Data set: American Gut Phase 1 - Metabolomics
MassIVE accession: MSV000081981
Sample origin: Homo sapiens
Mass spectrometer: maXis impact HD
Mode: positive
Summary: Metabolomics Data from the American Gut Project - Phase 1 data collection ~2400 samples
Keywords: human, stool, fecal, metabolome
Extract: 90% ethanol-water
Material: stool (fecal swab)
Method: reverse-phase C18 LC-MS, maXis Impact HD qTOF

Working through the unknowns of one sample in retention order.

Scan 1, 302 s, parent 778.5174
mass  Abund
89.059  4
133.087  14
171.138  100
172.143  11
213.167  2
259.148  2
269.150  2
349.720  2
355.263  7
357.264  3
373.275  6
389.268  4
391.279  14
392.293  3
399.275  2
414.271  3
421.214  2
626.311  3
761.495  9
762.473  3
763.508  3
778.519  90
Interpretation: [M+NH4]+ of C36H72O16; best candidate, uncertain: CCCCCCCC(=O)OCCOCCOCCOCCOCCOCCOCCOCCOCCOCCOCCOCCOCCOCCO. Estimated probability 0.64.
Peak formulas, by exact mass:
  89.059 C4H9O2+
  171.138 C10H19O2+
  355.263 C24H35O2+
  389.268 C24H37O4+
  778.519 C36H76NO16+ (precursor)
Candidates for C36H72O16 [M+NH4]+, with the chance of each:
  CCCCCCCC(=O)OCCOCCOCCOCCOCCOCCOCCOCCOCCOCCOCCOCCOCCOCCO (64%)
  CCCCC(CC)C(=O)OCCOCCOCCOCCOCCOCCOCCOCCOCCOCCOCCOCCOCCOCCO (4%)
  none of these (32%)

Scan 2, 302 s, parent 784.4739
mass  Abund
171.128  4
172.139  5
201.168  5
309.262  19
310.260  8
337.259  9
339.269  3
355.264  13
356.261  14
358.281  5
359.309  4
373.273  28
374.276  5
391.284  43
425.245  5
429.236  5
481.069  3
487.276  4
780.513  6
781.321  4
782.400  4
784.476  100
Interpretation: Best ion formula, uncertain: C36H72NaO16+. The selected precursor is its M+1 isotope peak. Estimated probability 0.70.

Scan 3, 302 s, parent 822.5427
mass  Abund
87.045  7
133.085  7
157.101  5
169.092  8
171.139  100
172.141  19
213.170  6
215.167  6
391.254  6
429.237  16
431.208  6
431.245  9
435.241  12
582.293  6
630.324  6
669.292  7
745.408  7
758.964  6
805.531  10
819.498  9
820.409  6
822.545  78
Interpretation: Best ion formula, uncertain: C38H80NO17+. This scan alone may not settle the call.

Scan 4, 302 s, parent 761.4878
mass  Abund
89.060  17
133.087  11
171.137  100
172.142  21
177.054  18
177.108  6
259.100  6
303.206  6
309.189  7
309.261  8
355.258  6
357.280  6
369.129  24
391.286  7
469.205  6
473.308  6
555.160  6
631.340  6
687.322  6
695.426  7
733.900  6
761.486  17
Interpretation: [M+H]+ of C36H72O16; best candidate, uncertain: CCCCCCCC(=O)OCCOCCOCCOCCOCCOCCOCCOCCOCCOCCOCCOCCOCCOCCO. Likely class: Fatty Acyls. This scan alone may not settle the call. Estimated probability 0.64.
Peak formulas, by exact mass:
  89.060 C4H9O2+
  171.137 C10H19O2+
  177.054 C10H9O3+
  309.189 C14H29O7+
  357.280 C24H37O2+
  391.286 C24H39O4+
  761.486 C36H73O16+ (precursor)
Candidates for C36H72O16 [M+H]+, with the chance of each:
  CCCCCCCC(=O)OCCOCCOCCOCCOCCOCCOCCOCCOCCOCCOCCOCCOCCOCCO (64%)
  CCCCC(CC)C(=O)OCCOCCOCCOCCOCCOCCOCCOCCOCCOCCOCCOCCOCCOCCO (5%)
  none of these (31%)

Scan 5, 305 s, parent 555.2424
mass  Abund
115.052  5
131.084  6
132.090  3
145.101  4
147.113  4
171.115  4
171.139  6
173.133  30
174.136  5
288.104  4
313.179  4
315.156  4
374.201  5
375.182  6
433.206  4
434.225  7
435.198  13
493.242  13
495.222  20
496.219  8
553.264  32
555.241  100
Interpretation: Best ion formula, uncertain: C25H40NaO12+. This scan alone may not settle the call. Estimated probability 0.74.
Peak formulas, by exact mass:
  145.101 C11H13+
  173.133 C13H17+
  313.179 C18H26NaO3+
  315.156 C17H24NaO4+
  433.206 C20H33O10+
  434.225 C22H35NaO7+•
  493.242 C24H38NaO9+ (loss of CH2O3)
  555.241 C25H40NaO12+ (precursor)

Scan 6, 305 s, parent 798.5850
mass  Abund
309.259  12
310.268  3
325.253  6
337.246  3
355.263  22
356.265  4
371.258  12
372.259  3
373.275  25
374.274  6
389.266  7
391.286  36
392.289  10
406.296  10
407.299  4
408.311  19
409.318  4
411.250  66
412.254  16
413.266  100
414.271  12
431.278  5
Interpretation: Best ion formula, uncertain: C48H80NO8+. Another ion of the same compound would help confirm this. Estimated probability 0.84.
Peak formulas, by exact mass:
  309.259 C23H33+
  325.253 C23H33O+
  355.263 C24H35O2+
  371.258 C24H35O3+
  389.266 C24H37O4+
  406.296 C24H40NO4+
  408.311 C24H42NO4+
  411.250 C26H35O4+
  413.266 C26H37O4+
  431.278 C26H39O5+

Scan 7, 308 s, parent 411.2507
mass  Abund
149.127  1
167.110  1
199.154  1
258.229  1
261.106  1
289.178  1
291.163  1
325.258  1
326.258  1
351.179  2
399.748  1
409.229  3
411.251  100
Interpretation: Best ion formula, uncertain: C24H36NaO4+. This scan alone may not settle the call.

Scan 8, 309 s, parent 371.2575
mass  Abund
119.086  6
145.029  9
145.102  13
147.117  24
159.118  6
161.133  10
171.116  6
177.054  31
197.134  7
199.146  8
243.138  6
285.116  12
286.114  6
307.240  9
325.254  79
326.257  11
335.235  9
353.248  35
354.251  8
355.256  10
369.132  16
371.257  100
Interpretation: The ion is C24H35O3+. This scan alone may not settle the call.

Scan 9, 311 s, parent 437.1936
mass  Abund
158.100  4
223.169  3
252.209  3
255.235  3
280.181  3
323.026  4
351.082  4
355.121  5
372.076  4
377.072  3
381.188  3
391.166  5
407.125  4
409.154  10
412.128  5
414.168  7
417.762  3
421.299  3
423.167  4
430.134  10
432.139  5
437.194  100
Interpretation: Best ion formula, uncertain: C24H30NaO6+.

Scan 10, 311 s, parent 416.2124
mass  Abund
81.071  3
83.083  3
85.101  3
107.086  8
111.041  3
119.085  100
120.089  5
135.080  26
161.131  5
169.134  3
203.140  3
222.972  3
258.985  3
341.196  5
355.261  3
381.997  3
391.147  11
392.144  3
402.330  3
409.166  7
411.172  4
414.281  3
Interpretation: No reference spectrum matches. Formula: undetermined. By mass alone: 135.080 C9H11O+, 119.085 C9H11+, 107.086 C8H11+.

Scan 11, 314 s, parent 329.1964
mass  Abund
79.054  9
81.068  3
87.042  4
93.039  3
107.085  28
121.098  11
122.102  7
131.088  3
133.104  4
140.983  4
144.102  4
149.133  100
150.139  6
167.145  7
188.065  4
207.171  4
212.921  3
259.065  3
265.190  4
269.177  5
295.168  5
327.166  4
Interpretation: The ion is C17H29O6+. This scan alone may not settle the call. Estimated probability 0.91.
Peak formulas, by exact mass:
  79.054 C6H7+
  107.085 C8H11+
  149.133 C11H17+

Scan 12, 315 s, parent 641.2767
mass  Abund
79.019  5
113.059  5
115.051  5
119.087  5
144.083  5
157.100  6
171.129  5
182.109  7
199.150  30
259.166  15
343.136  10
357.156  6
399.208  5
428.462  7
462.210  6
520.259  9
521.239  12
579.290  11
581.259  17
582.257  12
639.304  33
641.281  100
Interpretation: Best ion formula, uncertain: C29H46NaO14+. This scan alone may not settle the call.

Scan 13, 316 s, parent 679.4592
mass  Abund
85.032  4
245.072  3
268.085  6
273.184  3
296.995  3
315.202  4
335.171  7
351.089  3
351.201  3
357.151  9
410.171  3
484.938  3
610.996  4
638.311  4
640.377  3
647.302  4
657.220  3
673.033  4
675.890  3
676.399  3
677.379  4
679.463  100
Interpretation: Best ion formula, uncertain: C33H68NaO12+. Another ion of the same compound would help confirm this.

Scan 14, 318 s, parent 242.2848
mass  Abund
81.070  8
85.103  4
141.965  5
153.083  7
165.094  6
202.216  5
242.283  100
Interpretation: Best ion formula, uncertain: C16H36N+.

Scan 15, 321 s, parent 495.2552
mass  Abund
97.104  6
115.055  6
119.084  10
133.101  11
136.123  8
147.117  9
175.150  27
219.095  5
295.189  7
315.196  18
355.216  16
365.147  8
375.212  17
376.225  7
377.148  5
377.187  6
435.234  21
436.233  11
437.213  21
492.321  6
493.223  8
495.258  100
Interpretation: Best ion formula, uncertain: C24H40NaO9+. This scan alone may not settle the call.

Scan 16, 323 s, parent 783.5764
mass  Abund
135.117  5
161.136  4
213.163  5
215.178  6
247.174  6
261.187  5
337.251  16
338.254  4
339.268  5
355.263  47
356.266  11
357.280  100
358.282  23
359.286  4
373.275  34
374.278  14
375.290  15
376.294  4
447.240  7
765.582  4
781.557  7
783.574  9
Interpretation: Tentatively CC(CCC(=O)O)C1CCC2C3C(O)CC4CC(OC(=O)CCC(C)C5CCC6C7C(O)CC8CC(O)CCC8(C)C7CC(O)C56C)CCC4(C)C3CCC12C or a related isomer (C48H78O8, [M+H]+). Estimated probability 0.51.
Peak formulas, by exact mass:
  135.117 C10H15+
  213.163 C16H21+
  215.178 C16H23+
  337.251 C24H33O+
  339.268 C24H35O+
  355.263 C24H35O2+
  357.280 C24H37O2+
  373.275 C24H37O3+
  375.290 C24H39O3+
  783.574 C48H79O8+ (precursor)
Candidates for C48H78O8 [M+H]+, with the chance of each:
  CC(CCC(=O)O)C1CCC2C3C(O)CC4CC(OC(=O)CCC(C)C5CCC6C7C(O)CC8CC(O)CCC8(C)C7CC(O)C56C)CCC4(C)C3CCC12C (38%)
  CC(CCC(=O)OC1CCC2(C)C(C1)CC(O)C1C2CC(O)C2(C)C(C(C)CCC(=O)O)CCC12)C1CCC2C3CCC4CC(O)CCC4(C)C3CC(O)C12C (10%)
  CC(CCC(=O)OC1CCC2(C)C(C1)CC(O)C1C2CC(O)C2(C)C(C(C)CCC(=O)O)CCC12)C1CCC2C3C(O)CC4CC(O)CCC4(C)C3CCC12C (7%)
  none of these (45%)

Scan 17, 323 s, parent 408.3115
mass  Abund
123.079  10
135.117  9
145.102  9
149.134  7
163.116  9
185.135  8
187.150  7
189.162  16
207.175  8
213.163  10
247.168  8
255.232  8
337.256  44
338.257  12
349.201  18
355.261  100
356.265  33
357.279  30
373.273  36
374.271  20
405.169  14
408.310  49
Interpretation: Ion C24H42NO4+, likely [M+NH4]+ of C24H38O4; structure open.

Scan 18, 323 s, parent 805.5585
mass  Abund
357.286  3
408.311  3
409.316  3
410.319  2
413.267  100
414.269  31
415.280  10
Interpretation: Best ion formula, uncertain: C48H78NaO8+. Another ion of the same compound would help confirm this. Estimated probability 0.76.
Peak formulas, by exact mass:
  415.280 C24H40NaO4+

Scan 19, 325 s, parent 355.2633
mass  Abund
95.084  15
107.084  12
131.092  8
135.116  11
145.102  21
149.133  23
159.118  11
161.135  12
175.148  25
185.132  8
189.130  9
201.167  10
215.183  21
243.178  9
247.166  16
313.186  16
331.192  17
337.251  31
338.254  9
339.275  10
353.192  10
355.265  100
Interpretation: The ion is C24H35O2+.

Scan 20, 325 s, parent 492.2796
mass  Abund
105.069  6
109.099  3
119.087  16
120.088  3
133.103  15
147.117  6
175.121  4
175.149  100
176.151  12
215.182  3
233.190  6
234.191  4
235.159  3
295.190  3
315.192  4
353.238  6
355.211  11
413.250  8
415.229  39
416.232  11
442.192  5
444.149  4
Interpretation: Ion C23H42NO10+, likely [M+NH4]+ of C23H38O10; structure open. This scan alone may not settle the call. Estimated probability 0.87.
Peak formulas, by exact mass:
  105.069 C8H9+
  147.117 C11H15+
  175.149 C13H19+
  233.190 C16H25O+
  355.211 C19H31O6+
  413.250 C22H37O7+ (loss of CH5NO3)

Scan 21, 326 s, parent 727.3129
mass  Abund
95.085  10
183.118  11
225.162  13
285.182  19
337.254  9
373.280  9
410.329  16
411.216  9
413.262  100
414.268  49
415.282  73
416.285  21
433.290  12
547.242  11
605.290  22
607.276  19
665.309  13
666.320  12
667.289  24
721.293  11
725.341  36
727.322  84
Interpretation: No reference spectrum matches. Formula: undetermined. Losses from the precursor: C2H4O2 to 667.289. By mass alone: 95.085 C7H11+.

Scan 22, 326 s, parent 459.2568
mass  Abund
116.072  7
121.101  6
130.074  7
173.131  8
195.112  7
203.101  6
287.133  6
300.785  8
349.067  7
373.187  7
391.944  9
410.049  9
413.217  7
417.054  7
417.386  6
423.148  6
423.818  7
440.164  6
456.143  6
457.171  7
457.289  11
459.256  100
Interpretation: The ion is C21H40NaO9+. Another ion of the same compound would help confirm this.
